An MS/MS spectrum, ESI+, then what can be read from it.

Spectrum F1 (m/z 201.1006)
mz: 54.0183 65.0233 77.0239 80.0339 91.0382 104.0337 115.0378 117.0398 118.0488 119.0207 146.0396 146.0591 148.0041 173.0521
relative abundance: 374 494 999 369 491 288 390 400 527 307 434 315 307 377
Formula: undetermined. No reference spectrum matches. tR 59 s.

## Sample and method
Sample origin: Antarctic bacteria
Instrument: Agilent QTOF
Treatment: sodium nitroprusside (SNP)
Medium: IMA
Study: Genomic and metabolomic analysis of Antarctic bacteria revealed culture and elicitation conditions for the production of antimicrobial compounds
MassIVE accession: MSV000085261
